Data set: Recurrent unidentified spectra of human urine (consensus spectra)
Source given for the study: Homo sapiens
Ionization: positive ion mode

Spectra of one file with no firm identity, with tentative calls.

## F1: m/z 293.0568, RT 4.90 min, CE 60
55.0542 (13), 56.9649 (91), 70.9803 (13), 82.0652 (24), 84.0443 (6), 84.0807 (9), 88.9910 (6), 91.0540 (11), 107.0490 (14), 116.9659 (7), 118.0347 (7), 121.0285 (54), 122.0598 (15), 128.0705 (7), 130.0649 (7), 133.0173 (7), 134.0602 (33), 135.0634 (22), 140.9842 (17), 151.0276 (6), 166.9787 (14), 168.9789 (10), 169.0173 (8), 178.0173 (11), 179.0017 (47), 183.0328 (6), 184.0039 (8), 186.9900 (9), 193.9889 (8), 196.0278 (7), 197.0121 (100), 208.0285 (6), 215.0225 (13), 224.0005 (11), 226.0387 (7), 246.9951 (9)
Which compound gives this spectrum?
Low-mass fragments fit 128.0705 C6H10NO2+, 107.0490 C7H7O+, 91.0540 C7H7+, 84.0807 C5H10N+, 84.0443 C4H6NO+, 82.0652 C5H8N+, 55.0542 C4H7+. No confident formula. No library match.

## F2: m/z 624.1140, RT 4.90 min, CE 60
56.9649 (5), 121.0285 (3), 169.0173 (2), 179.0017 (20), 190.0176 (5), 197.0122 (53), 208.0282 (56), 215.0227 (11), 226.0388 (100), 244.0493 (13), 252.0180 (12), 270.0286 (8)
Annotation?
Ranked ion formulas (unconfirmed): C19H25F3N3O17+ 0.20. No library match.

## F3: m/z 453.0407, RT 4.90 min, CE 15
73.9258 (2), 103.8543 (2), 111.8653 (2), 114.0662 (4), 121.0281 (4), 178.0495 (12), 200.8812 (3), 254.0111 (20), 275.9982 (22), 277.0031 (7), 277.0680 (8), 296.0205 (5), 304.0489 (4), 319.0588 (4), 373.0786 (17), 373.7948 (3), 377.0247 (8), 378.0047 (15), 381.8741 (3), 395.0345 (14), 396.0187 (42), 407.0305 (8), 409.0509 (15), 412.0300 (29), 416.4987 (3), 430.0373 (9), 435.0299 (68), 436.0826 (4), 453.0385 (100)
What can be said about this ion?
Mass differences fit H2O to 435.0299, CO2 to 409.0509. Low-mass fragments fit 114.0662 C4H8N3O+. No confident formula. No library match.
